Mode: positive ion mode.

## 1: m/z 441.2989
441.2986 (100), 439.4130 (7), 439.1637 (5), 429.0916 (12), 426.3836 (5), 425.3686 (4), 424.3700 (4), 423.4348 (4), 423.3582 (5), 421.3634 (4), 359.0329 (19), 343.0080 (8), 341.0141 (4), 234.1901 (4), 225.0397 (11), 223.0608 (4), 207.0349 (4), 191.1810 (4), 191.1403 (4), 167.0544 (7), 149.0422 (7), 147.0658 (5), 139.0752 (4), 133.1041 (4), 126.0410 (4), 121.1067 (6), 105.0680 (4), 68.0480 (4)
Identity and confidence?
Likely siloxane background ion. This scan alone may not settle the call. Estimated probability 0.93. Retention 11.8 min.

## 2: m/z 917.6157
843.5441 (9, C52H75O9+ loss of C4H10O), 805.4919 (23, C48H69O10+), 787.4756 (7, C48H67O9+), 751.4306 (12), 750.4297 (47), 749.4254 (80, C44H61O10+), 731.4152 (22, C44H59O9+), 695.3619 (9), 694.3659 (19), 693.3629 (42, C40H53O10+), 675.3489 (11, C40H51O9+), 638.3074 (14), 637.3020 (17, C36H45O10+), 619.2862 (11, C36H43O9+), 583.3624 (11, C35H51O7+), 581.2407 (9, C32H37O10+), 564.2327 (9), 563.2267 (13, C32H35O9+), 528.3005 (27), 527.3004 (97, C31H43O7+), 472.2393 (30), 471.2390 (77, C27H35O7+), 416.1798 (20), 415.1752 (100, C23H27O7+), 267.1226 (13, C14H19O5+), 219.1751 (12, C15H23O+), 163.1105 (11, C11H15O+), 149.0587 (8, C9H9O2+)
What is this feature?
Tentatively CC(C)(C)c1cc(CCC(=O)OCC(CO)(COC(=O)CCc2cc(C(C)(C)C)c(O)c(C(C)(C)C)c2)COC(=O)CCc2cc(C(C)(C)C)c(O)c(C(C)(C)C)c2)cc(C(C)(C)C)c1O (C56H84O10, [M+H]+). Estimated probability 0.57. Retention 11.9 min.
Possible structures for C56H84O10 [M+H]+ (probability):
- CC(C)(C)c1cc(CCC(=O)OCC(CO)(COC(=O)CCc2cc(C(C)(C)C)c(O)c(C(C)(C)C)c2)COC(=O)CCc2cc(C(C)(C)C)c(O)c(C(C)(C)C)c2)cc(C(C)(C)C)c1O 57%
- not listed 43%

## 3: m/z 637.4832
637.4802 (100, C39H66NaO5+ (precursor)), 635.4657 (12), 634.4729 (37), 619.4791 (19), 335.2591 (16), 334.2445 (13), 333.2461 (28, C21H33O3+), 283.1629 (11), 257.2194 (11), 253.2015 (11), 217.1552 (11, C13H22NaO+), 207.0986 (15, C10H16NaO3+), 197.1319 (14), 185.1350 (14), 177.0898 (33), 175.1476 (12), 173.1323 (13, C13H17+), 169.1006 (14), 155.0864 (12, C12H11+), 148.1207 (11), 145.0972 (20), 143.0838 (15), 135.1170 (16, C10H15+), 133.1009 (12, C10H13+), 131.0829 (13), 123.1162 (11), 121.1010 (18, C9H13+), 95.0841 (11)
What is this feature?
Tentative composition C39H66NaO5+. Another ion of the same compound would help confirm this. Estimated probability 0.80. Retention 12.0 min.

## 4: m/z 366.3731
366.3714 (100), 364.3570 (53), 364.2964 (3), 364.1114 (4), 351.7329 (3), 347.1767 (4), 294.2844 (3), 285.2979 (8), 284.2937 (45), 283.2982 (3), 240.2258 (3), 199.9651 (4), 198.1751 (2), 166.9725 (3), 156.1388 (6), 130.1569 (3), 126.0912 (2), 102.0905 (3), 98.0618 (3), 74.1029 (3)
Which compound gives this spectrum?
Ion formula C24H48NO+; adduct and structure open. Retention 12.0 min.

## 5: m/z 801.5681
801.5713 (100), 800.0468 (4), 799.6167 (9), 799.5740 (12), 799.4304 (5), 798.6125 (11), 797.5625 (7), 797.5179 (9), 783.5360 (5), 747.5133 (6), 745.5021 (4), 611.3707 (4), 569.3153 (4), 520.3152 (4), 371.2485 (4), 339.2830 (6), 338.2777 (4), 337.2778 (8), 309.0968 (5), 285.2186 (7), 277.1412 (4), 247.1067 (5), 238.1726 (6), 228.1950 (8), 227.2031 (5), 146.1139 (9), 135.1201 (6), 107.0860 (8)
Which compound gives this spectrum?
Tentative composition C44H82O10P+. Retention 12.4 min.

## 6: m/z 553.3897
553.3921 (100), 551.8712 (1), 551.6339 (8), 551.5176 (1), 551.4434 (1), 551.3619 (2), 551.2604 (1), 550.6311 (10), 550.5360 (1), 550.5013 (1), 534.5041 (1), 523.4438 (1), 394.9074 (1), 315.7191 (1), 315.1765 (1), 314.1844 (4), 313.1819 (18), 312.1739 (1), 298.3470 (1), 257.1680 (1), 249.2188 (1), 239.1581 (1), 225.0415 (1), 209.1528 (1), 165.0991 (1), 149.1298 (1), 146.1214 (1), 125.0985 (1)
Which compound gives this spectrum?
Tentative composition C30H58NaO5S+. Retention 12.7 min.

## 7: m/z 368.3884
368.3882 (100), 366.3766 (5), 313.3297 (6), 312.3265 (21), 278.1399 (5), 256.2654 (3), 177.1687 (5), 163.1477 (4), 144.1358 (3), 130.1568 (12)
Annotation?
Likely formula C24H49NO ([M+H]+, ion C24H50NO+). Retention 12.8 min.

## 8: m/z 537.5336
537.5294 (100, C34H69N2O2+ (precursor)), 535.3970 (14), 535.3267 (5), 535.2747 (6), 534.4288 (9), 489.7907 (4), 477.4831 (6, C31H61N2O+ loss of C3H8O), 327.3330 (6), 325.8185 (5), 319.7896 (6), 311.3141 (8), 310.3093 (16, C20H40NO+), 309.3223 (16), 299.3069 (17, C18H39N2O+), 283.2796 (14), 282.2810 (65, C18H36NO+), 281.2939 (17, C18H37N2+), 271.2729 (10, C16H35N2O+), 271.1423 (6), 264.2685 (5, C18H34N+), 259.1736 (6), 255.2521 (7), 254.2483 (22, C16H32NO+), 253.2602 (9), 241.1505 (4), 146.1129 (4), 111.1134 (6)
What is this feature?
Tentatively N-[2-(hexadecanoylamino)ethyl]hexadecanamide, CCCCCCCCCCCCCCCC(=O)NCCNC(=O)CCCCCCCCCCCCCCC or a related isomer (C34H68N2O2, [M+H]+). Class: Fatty Acyls. Estimated probability 0.52. Retention 12.8 min.
Possible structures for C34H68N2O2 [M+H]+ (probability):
- N-[2-(hexadecanoylamino)ethyl]hexadecanamide, CCCCCCCCCCCCCCCC(=O)NCCNC(=O)CCCCCCCCCCCCCCC 52%
- CCCCCCCCCCCCCCCCCC(=O)NCCNC(=O)CCCCCCCCCCCCC (in silico) 4%
- not listed 44%

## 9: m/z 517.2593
517.2596 (100, C33H33N4O2+ (precursor)), 515.3538 (5), 515.2706 (2), 513.4282 (1), 503.2478 (5, C32H31N4O2+ loss of CH2), 502.2372 (7), 499.2503 (2, C33H31N4O+ loss of H2O), 490.2599 (2), 489.2678 (3, C32H33N4O+ loss of CO), 489.2218 (3), 488.2201 (14), 485.2340 (1, C32H29N4O+ loss of CH4O), 473.1893 (2), 470.2175 (1, C32H28N3O+ loss of CH5NO), 462.2758 (1), 461.2654 (3, C31H33N4+ loss of C2O2), 447.2539 (2, C30H31N4+ loss of C3H2O2), 444.2118 (2, C30H26N3O+ loss of C3H7NO), 432.2044 (2, C29H26N3O+ loss of C4H7NO), 374.9106 (2), 281.0628 (2), 259.0138 (2), 240.0388 (1)
Annotation?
Tentative composition C33H33N4O2+. Estimated probability 0.69. Retention 13.0 min.
Possible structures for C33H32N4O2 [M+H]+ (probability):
- C=Cc1c(C)c2cc3nc4c5c6[nH]c(cc7nc(cc1[nH]2)C(C)=C7CC)c(C)c6C(=O)C5=C(O)CCC4C3C 30%
- not listed 70%

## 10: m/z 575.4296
575.4272 (100, C33H60NaO6+ (precursor)), 573.4757 (6), 573.4098 (2), 572.5115 (1), 549.3420 (2), 465.3117 (1), 464.3056 (5), 463.3008 (16, C25H44NaO6+), 352.1855 (1), 351.1802 (9, C17H28NaO6+), 337.2989 (2), 333.1643 (2, C17H26NaO5+), 319.2213 (3, C18H32NaO3+), 313.3322 (1), 295.1393 (2), 239.0524 (2), 150.1322 (1)
Which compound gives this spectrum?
Tentative composition C33H60NaO6+. This scan alone may not settle the call. Estimated probability 0.73. Retention 13.3 min.
Possible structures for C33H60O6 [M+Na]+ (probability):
- tris(2-ethylhexyl) cyclohexane-1,2,4-tricarboxylate, CCCCC(CC)COC(=O)C1CCC(C(=O)OCC(CC)CCCC)C(C(=O)OCC(CC)CCCC)C1 19%
- tris(2-ethylhexyl) cyclohexane-1,3,5-tricarboxylate, CCCCC(CC)COC(=O)C1CC(C(=O)OCC(CC)CCCC)CC(C(=O)OCC(CC)CCCC)C1 6%
- not listed 75%

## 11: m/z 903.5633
903.5590 (100), 901.5526 (20), 901.1120 (10), 888.5443 (6), 887.5680 (13), 886.5536 (37), 885.5541 (48, C55H73N4O6+ loss of H2O), 853.5335 (7, C54H69N4O5+ loss of CH6O2), 827.5382 (11), 826.5497 (13), 825.5293 (13), 815.3632 (8), 627.2827 (9, C35H39N4O7+), 625.2668 (7, C35H37N4O7+), 609.2610 (10, C36H37N2O7+), 608.2508 (12), 607.2639 (15, C38H39O7+), 606.2836 (13, C38H40NO6+), 591.2626 (9, C35H35N4O5+), 566.2473 (8, C35H36NO6+), 565.2338 (9, C34H33N2O6+), 559.2333 (9, C34H31N4O4+), 532.2527 (12, C35H34NO4+), 520.2495 (11), 519.2515 (9), 474.2625 (9), 460.2240 (11), 329.9109 (11)
Which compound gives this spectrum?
Tentative composition C55H75N4O7+. Class: Tetrapyrroles and derivatives. This scan alone may not settle the call. Estimated probability 0.72. Retention 13.3 min.
Possible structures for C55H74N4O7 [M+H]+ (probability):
- C=Cc1c(C)c2cc3nc(c4c5nc(cc6[nH]c(cc1[nH]2)c(C)c6CC)C(C)=C5C(=O)OC4(O)C(=O)OC)C(CCC(=O)OCC=C(C)CCCC(C)CCCC(C)CCCC(C)C)C3C 34%
- not listed 66%

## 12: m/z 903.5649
903.5649 (100, C55H75N4O7+ (precursor)), 901.5629 (9), 900.6721 (10), 887.5618 (14), 886.5479 (24), 885.5533 (27, C55H73N4O6+ loss of H2O), 703.3481 (9, C42H47N4O6+), 636.2908 (9, C39H42NO7+), 635.2928 (11, C37H39N4O6+), 626.2686 (9), 625.2574 (8), 609.2660 (11), 608.2627 (17, C37H38NO7+), 607.2608 (19, C35H35N4O6+), 606.2821 (41, C38H40NO6+), 593.2733 (14, C35H37N4O5+), 591.2580 (19, C35H35N4O5+), 575.2697 (9), 550.2820 (9, C32H40NO7+), 548.2798 (13), 533.2560 (13), 521.2485 (35), 520.2452 (51), 519.2358 (18), 492.2509 (15), 462.2436 (8), 461.2278 (11), 460.2245 (16)
Best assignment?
Likely formula C55H74N4O7 ([M+H]+, ion C55H75N4O7+). Class: Tetrapyrroles and derivatives. This scan alone may not settle the call. Estimated probability 0.71. Retention 13.3 min.
Possible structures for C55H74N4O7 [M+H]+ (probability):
- C=Cc1c(C)c2cc3nc(c4c5nc(cc6[nH]c(cc1[nH]2)c(C)c6CC)C(C)=C5C(=O)OC4(O)C(=O)OC)C(CCC(=O)OCC=C(C)CCCC(C)CCCC(C)CCCC(C)C)C3C 38%
- not listed 62%

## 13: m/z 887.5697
887.5676 (100, C55H75N4O6+ (precursor)), 885.6513 (11), 885.5538 (11), 884.6545 (7), 883.5125 (10), 613.2617 (12), 611.2845 (13, C35H39N4O6+), 610.2734 (24), 609.2687 (47, C35H37N4O6+), 608.2654 (21), 593.2726 (15, C35H37N4O5+), 592.2639 (28, C37H38NO6+), 591.2593 (55, C35H35N4O5+), 581.2365 (16, C33H33N4O6+), 577.2405 (6), 560.2183 (8, C34H30N3O5+), 559.2343 (26, C34H31N4O4+), 553.2752 (7), 552.2419 (6, C34H34NO6+), 550.2541 (21, C35H36NO5+), 549.2457 (22, C33H33N4O4+), 536.2377 (7, C34H34NO5+), 533.2588 (11), 532.2419 (7, C30H34N3O6+), 531.2352 (15, C33H31N4O3+), 521.2349 (6), 504.2509 (11), 485.2325 (7)
Which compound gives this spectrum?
Tentative composition C55H75N4O6+. Estimated probability 0.58. Retention 13.4 min.
Possible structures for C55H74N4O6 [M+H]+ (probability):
- Bacteriochlorophyll B, CC=C1c2cc3[nH]c4c(c3C)C(=O)C(C(=O)OC)c4c3nc(cc4[nH]c(cc(n2)C1C)c(C(C)=O)c4C)C(C)C3CCC(=O)OCC=C(C)CCCC(C)CCCC(C)CCCC(C)C 20%
- C=Cc1c2[nH]c(c1C)C=C1NC(=C3c4[nH]c(c(C)c4C(=O)C3C(=O)OC)C=c3[nH]c(c(C=O)c3CC)=C2)C(CCC(=O)OCC=C(C)CCCC(C)CCCC(C)CCCC(C)C)C1C 4%
- C=Cc1c(=CO)c2cc3nc(c4c5nc(cc6[nH]c(cc1[nH]2)c(C)c6CC)=C(C)C5=C(O)C4C(=O)OC)C(CCC(=O)OCC=C(C)CCCC(C)CCCC(C)CCCC(C)C)C3C 3%
- not listed 73%

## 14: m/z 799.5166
799.5112 (100, C51H67N4O4+ (precursor)), 797.6426 (10), 797.5314 (5), 796.6250 (8), 796.2052 (10), 795.5561 (6), 781.5096 (8, C51H65N4O3+ loss of H2O), 596.3253 (31, C40H42N3O2+), 595.3219 (52), 594.3162 (28), 580.3143 (6), 577.3116 (15), 553.3134 (5), 552.3018 (4, C38H38N3O+), 551.3088 (15, C39H39N2O+), 550.2865 (5), 549.2462 (5, C33H33N4O4+), 515.2370 (5, C34H31N2O3+), 507.2663 (11), 490.1935 (8), 221.0985 (7, C16H13O+), 119.1292 (7, C4H15N4+)
Identity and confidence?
Tentative composition C51H67N4O4+. Class: Tetrapyrroles and derivatives. Estimated probability 0.66. Retention 13.5 min.
Possible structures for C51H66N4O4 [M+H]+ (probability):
- CCCC1=C(C)C2=NC1=CC1=C(CC)C3=C(O)CC(=C4NC(=C(C)C5=NC(=C2)C(C(C)O)=C5C)C(C)C4CCC(=O)OCC=C(C)CCC=C(C)CCC=C(C)C)C3=N1 33%
- CCC1=C2C=C3N=C(C=C4N=C(C=C5NC(=C6CC(O)=C1C6=N2)C(CCC(=O)OCC=C(C)CCC=C(C)CCC=C(C)C)C5C)C(C)=C4C(C)O)C(C)=C3CC(C)C 17%
- CC(C)=CCCC(C)=CCCC(C)=CCOC(=O)CCC1C2=C3CC(O)=C4C3=NC(=C4C)C=C3N=C(C=C4N=C(C(C)=C4C(C)O)C(C)=C(N2)C1C)C(C)=C3CC(C)C 10%
- not listed 40%

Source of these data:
Source: Cyanobacteria
Instrument: maXis
Preparation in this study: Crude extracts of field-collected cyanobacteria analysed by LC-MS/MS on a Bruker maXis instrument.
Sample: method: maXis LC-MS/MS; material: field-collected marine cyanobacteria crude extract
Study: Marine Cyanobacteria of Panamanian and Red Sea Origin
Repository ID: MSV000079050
